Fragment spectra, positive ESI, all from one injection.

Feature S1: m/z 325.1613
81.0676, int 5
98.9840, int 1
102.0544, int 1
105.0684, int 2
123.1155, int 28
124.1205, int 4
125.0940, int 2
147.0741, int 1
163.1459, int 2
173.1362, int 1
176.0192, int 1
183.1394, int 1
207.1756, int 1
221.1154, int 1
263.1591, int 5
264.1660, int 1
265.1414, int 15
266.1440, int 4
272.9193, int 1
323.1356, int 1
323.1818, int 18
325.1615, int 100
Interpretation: Tentative composition C15H26NaO6+. This scan alone may not settle the call. tR 300 s.

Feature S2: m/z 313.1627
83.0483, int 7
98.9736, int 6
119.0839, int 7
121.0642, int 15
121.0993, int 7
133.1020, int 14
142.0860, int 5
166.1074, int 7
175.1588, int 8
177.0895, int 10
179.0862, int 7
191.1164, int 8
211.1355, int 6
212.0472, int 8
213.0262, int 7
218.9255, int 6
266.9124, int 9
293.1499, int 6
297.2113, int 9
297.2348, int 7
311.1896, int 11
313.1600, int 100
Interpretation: Tentative composition C14H26NaO6+. This scan alone may not settle the call. tR 289 s.

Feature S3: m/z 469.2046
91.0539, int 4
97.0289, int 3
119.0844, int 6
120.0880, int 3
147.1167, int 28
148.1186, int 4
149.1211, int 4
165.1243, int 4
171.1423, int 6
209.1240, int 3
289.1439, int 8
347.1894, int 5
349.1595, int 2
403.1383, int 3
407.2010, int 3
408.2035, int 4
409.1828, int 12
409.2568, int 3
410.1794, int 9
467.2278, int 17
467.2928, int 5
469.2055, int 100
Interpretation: Tentative composition C21H34NaO10+. This scan alone may not settle the call. tR 292 s.

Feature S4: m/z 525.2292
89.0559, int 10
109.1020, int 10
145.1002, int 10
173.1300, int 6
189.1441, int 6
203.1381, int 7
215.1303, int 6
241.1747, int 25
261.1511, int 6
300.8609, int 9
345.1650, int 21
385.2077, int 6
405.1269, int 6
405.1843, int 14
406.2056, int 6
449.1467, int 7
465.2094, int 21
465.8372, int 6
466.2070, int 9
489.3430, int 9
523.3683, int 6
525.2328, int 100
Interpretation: Tentative composition C24H38NaO11+. This scan alone may not settle the call. tR 287 s.

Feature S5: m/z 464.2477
83.0850, int 4
96.0859, int 3
105.0704, int 11 C8H9+
119.0875, int 6
145.1000, int 5 C11H13+
147.1167, int 100 C11H15+
148.1181, int 8
179.9157, int 3
187.1530, int 7
205.1552, int 3
207.1390, int 20
209.1435, int 3
225.1532, int 5
265.1808, int 3
287.1606, int 3
327.1805, int 7 C17H27O6+ (loss of C4H11NO4)
387.2009, int 40 C19H31O8+ (loss of C2H7NO2)
388.2029, int 15
389.1348, int 4
407.1786, int 5
421.1532, int 3
455.4820, int 4
Interpretation: Tentative composition C21H38NO10+. tR 291 s.

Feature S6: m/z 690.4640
89.0589, int 7 C4H9O2+ from *CCOCCO
133.0848, int 8 C6H13O3+ from *CCOCCOCCO
171.1373, int 94 C10H19O2+ from *CCOC(=O)CCCCCCC
172.1405, int 11
177.1121, int 3
215.1625, int 1
303.2166, int 2
673.4366, int 14 C32H65O14+ (loss of NH3)
674.4413, int 6
675.4445, int 1
690.4643, int 100 C32H68NO14+ (precursor)
Interpretation: [M+NH4]+ of C32H64O14, probably CCCCCCCC(=O)OCCOCCOCCOCCOCCOCCOCCOCCOCCOCCOCCOCCO. Likely class: Fatty Acyls. tR 300 s.
Structure candidates for C32H64O14 [M+NH4]+, most likely first: CCCCCCCC(=O)OCCOCCOCCOCCOCCOCCOCCOCCOCCOCCOCCOCCO 0.78; something else 0.22

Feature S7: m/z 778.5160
89.0586, int 7 C4H9O2+ from *CCOCCO
133.0852, int 9 C6H13O3+ from *CCOCCOCCO
134.0856, int 1
171.1373, int 100 C10H19O2+ from *CCOC(=O)CCCCCCC
172.1398, int 9
177.1109, int 4
215.1655, int 3
761.4913, int 7 C36H73O16+ (loss of NH3)
762.4972, int 2
778.5166, int 53 C36H76NO16+ (precursor)
Interpretation: [M+NH4]+ of C36H72O16, probably CCCCCCCC(=O)OCCOCCOCCOCCOCCOCCOCCOCCOCCOCCOCCOCCOCCOCCO. Likely class: Fatty Acyls. tR 302 s.
Structure candidates for C36H72O16 [M+NH4]+, most likely first: CCCCCCCC(=O)OCCOCCOCCOCCOCCOCCOCCOCCOCCOCCOCCOCCOCCOCCO 0.72; CCCCC(CC)C(=O)OCCOCCOCCOCCOCCOCCOCCOCCOCCOCCOCCOCCOCCOCCO 0.04; something else 0.24

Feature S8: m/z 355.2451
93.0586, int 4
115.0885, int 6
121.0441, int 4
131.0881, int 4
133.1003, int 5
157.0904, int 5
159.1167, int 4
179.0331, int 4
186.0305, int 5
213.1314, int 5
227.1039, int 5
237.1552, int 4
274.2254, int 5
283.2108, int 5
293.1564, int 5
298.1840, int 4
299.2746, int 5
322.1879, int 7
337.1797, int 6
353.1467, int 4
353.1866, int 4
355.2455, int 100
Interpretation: Tentative composition C18H36NaO5+. Another ion of the same compound would help confirm this. tR 284 s.

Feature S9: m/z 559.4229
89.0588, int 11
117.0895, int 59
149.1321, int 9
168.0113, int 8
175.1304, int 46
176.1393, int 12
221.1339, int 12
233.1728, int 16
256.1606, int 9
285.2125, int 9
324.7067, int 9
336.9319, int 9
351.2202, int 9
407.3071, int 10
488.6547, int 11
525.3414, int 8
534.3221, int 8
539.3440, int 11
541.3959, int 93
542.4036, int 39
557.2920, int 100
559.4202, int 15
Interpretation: By mass alone: 149.1321 C11H17+, 89.0588 C4H9O2+. Formula: undetermined. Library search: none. tR 283 s.

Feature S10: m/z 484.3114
79.0533, int 1
101.0631, int 2
103.0392, int 3
133.0808, int 1
170.1674, int 1
171.1373, int 100 C10H19O2+ from *CCOC(=O)CCCCCCC
172.1412, int 13
173.1191, int 1
191.0943, int 1
235.1192, int 2
251.1449, int 1
279.1458, int 2
340.1430, int 1
363.2181, int 1
419.2359, int 1
449.2734, int 5 C22H41O9+ (loss of H2O + NH3)
450.2792, int 1
467.2849, int 9 C22H43O10+ (loss of NH3)
468.2816, int 2
481.2045, int 2
482.2310, int 2
484.3107, int 16 C22H46NO10+ (precursor)
Interpretation: [M+NH4]+ of C22H42O10, probably CCCCCCCC(=O)OCCOCCOCCOCCOCCOCCOCC(=O)O. Likely class: Carboxylic acids and derivatives. tR 297 s.
Structure candidates for C22H42O10 [M+NH4]+, most likely first: CCCCCCCC(=O)OCCOCCOCCOCCOCCOCCOCC(=O)O 0.77; something else 0.23

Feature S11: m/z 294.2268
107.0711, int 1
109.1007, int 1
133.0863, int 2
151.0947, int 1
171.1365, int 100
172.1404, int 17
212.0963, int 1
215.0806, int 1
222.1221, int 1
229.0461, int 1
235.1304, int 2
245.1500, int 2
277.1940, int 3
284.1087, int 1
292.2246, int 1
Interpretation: Tentative composition C14H32NO5+. Another ion of the same compound would help confirm this. Some main peaks are unassigned, so the spectrum may be mixed. tR 287 s.

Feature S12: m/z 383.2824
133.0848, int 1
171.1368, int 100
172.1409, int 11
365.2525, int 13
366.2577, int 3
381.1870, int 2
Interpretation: Tentative formulas, best first: C20H39N4OS+ (score 0.10, explains 56%). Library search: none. tR 291 s.

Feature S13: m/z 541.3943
115.0740, int 15
117.0906, int 100 C6H13O2+
133.0848, int 18 C6H13O3+
142.9402, int 10
151.1491, int 10
167.0719, int 11
175.1335, int 44 C9H19O3+
221.1379, int 22 C10H21O5+
225.1860, int 18
233.1709, int 17
241.1790, int 63 C14H25O3+
242.1830, int 20
261.1304, int 11
291.2219, int 30
343.8694, int 15
481.2443, int 12
523.3450, int 21
525.3654, int 14 C26H53O10+ (loss of CH4)
531.5948, int 13
539.1604, int 15
539.2268, int 18
541.3959, int 50 C27H57O10+ (precursor)
Interpretation: Tentative composition C27H57O10+. Likely class: Organooxygen compounds. tR 282 s.
Structure candidates for C27H56O10 [M+H]+, most likely first: PPG (9), CC(O)COC(C)COC(C)COC(C)COC(C)COC(C)COC(C)COC(C)COC(C)CO 0.41; CCCCCCCCCC(O)COCCOCCOCCOCCOCCOCCOCCOCCO 0.04; CCCCCCCOCCOCCOCCOCCOCCOCCOCCOCCOCCOCC 0.04; something else 0.51

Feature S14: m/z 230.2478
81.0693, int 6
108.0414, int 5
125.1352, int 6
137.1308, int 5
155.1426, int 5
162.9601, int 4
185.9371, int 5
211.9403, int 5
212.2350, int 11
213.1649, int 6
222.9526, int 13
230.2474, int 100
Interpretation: Tentative composition C14H32NO+. tR 289 s.

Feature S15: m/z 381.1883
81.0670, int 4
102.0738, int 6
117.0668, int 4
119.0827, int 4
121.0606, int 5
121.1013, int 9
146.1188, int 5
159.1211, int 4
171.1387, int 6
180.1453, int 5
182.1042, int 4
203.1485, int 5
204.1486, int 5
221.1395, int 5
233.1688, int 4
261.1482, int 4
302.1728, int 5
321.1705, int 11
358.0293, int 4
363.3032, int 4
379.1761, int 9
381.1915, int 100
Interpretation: By mass alone: 171.1387 C10H19O2+, 121.1013 C9H13+. Formula: undetermined. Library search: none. tR 286 s.

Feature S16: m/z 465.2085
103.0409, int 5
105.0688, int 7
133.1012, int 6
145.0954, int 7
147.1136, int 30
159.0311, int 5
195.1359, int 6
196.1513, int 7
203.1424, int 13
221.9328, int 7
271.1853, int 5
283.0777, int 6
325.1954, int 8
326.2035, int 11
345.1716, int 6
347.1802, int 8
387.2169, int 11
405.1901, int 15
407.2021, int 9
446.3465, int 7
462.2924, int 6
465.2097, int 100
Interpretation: By mass alone: 133.1012 C10H13+. Formula: undetermined. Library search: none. tR 286 s.

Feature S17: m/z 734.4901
89.0584, int 8
133.0856, int 7 C6H13O3+ from *CCOCCOCCO
134.0831, int 1
171.1377, int 100 C10H19O2+ from *CCOC(=O)CCCCCCC
172.1411, int 14
173.1450, int 2
177.1114, int 4
215.1658, int 2
303.2176, int 1
717.4631, int 6 C34H69O15+ (loss of NH3)
718.4615, int 3
734.4916, int 54 C34H72NO15+ (precursor)
Interpretation: [M+NH4]+ of C34H68O15, probably CCCCCCCC(=O)OCCOCCOCCOCCOCCOCCOCCOCCOCCOCCOCCOCCOCCO. Likely class: Fatty Acyls. tR 299 s.
Structure candidates for C34H68O15 [M+NH4]+, most likely first: CCCCCCCC(=O)OCCOCCOCCOCCOCCOCCOCCOCCOCCOCCOCCOCCOCCO 0.74; CCCCC(CC)C(=O)OCCOCCOCCOCCOCCOCCOCCOCCOCCOCCOCCOCCOCCO 0.04; something else 0.22

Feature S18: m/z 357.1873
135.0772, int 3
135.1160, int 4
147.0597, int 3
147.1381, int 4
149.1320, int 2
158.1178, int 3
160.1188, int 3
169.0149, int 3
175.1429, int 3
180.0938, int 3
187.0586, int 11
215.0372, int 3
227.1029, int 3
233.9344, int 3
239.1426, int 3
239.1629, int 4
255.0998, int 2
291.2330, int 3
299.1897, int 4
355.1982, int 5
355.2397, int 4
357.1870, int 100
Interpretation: Tentative composition C16H30NaO7+. Possibly formed in the source. tR 291 s.

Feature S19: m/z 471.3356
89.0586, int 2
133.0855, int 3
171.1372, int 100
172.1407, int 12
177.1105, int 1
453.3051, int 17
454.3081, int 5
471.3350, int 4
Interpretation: Tentative formulas, best first: C27H43N4O3+ (score 0.09, explains 69%). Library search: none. tR 294 s.

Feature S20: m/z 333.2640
79.0540, int 9 C6H7+
81.0692, int 27 C6H9+
83.0885, int 8
109.0985, int 8
113.0939, int 10
121.0985, int 20
127.1098, int 14
133.1019, int 16 C10H13+
149.1304, int 8
151.1459, int 15
169.1291, int 9
183.1362, int 10
187.1346, int 28
199.1295, int 9
201.1513, int 18
233.2312, int 15
237.1931, int 8
255.1551, int 14
261.2218, int 15 C18H29O+ (loss of H8O4)
279.2299, int 100 C18H31O2+ (loss of 3 H2O)
280.2324, int 27
297.2425, int 34 C18H33O3+ (loss of 2 H2O)
Interpretation: C18H37O5+; most likely C18H36O5 as [M+H]+. No structure assigned. Likely class: Fatty Acyls. tR 284 s.
Structure candidates for C18H36O5 [M+H]+, most likely first: Isophloionolic acid, O=C(O)CCCCCCCC(O)C(O)CCCCCCCCO 0.10; something else 0.90

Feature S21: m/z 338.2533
127.1111, int 1
171.1367, int 100 C10H19O2+ from *CCOC(=O)CCCCCCC
172.1410, int 11
173.1465, int 1
321.2274, int 11 C16H33O6+ (loss of NH3)
322.2293, int 2
Interpretation: [M+NH4]+ of C16H32O6, probably 2-[2-[2-(2-hydroxyethoxy)ethoxy]ethoxy]ethyl octanoate, CCCCCCCC(=O)OCCOCCOCCOCCO. Likely class: Fatty Acyls. tR 290 s.
Structure candidates for C16H32O6 [M+NH4]+, most likely first: 2-[2-[2-(2-hydroxyethoxy)ethoxy]ethoxy]ethyl octanoate, CCCCCCCC(=O)OCCOCCOCCOCCO 0.70; CCCCC(CC)C(=O)OCCOCCOCCOCCO 0.04; something else 0.26

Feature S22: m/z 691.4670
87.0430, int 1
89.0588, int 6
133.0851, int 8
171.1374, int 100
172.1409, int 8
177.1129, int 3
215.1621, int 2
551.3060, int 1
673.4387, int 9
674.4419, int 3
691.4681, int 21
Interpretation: [M+NH4]+ of C32H64O14, probably CCCCCCCC(=O)OCCOCCOCCOCCOCCOCCOCCOCCOCCOCCOCCOCCO. Likely class: Fatty Acyls. What was isolated is the M+1 isotope of that ion. tR 301 s.

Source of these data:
Organism: Homo sapiens
Instrument: maXis
Study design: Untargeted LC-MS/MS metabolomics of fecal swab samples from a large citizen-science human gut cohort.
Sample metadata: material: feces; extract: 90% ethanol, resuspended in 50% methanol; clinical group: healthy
Title: AmericanGut3K dataset
Tags: Fecal
